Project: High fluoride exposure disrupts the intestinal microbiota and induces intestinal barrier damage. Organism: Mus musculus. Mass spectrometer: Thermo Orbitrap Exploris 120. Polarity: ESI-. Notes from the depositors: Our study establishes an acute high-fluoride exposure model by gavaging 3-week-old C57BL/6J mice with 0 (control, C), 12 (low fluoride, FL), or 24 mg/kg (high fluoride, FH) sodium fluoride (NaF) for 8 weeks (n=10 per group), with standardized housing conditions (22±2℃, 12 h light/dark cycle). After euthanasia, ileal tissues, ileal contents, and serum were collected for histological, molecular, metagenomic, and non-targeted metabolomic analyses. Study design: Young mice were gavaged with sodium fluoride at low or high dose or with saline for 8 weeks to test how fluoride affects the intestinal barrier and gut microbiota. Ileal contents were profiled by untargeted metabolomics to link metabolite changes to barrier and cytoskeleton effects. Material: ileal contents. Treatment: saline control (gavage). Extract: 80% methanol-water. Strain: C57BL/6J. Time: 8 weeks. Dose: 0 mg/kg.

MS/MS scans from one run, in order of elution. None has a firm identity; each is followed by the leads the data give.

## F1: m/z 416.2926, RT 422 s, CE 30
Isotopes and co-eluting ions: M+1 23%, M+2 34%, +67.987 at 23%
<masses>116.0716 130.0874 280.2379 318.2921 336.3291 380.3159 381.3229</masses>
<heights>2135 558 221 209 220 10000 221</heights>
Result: Probably FA 18:1 amide of valine, C23H43NO3, as [M+Cl]-. (p = 0.72).
Peaks: 116.0716 C5H10NO2-; 130.0874 C6H12NO2-; 380.3159 C23H42NO3-

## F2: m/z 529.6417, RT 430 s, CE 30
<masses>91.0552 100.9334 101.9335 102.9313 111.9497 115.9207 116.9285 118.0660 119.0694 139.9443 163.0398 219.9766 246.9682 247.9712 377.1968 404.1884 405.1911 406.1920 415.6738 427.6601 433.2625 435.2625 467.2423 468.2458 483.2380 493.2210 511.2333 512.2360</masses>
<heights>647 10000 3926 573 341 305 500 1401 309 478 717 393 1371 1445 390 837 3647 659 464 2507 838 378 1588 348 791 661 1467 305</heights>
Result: Formula: undetermined. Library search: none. The spectrum may be mixed.

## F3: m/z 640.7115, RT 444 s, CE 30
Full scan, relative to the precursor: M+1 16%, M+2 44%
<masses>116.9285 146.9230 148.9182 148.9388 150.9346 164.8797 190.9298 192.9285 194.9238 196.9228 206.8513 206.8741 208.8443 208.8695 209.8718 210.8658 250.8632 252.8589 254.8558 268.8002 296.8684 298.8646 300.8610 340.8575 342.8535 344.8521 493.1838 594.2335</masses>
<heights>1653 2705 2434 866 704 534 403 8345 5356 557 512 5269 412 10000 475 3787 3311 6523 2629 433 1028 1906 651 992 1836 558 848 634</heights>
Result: Reads as inorganic or metal-containing ion. (p = 0.80)

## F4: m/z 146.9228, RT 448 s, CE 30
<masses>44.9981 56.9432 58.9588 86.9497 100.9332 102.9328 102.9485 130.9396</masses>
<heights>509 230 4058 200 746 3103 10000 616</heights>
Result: Reads as inorganic or metal-containing ion. (p = 0.80) The spectrum may be mixed.

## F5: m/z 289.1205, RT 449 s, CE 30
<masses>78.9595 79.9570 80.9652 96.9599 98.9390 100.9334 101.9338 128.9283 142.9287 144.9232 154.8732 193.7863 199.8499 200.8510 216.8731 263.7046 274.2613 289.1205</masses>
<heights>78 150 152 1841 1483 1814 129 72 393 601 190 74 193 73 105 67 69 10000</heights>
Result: Reads as inorganic or metal-containing ion. (p = 0.80) The spectrum may be mixed.

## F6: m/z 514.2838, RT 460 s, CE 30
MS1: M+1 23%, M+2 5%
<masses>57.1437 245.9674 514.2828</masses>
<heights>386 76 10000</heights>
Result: Tentative composition C26H44NO7S-. May be an in-source fragment.
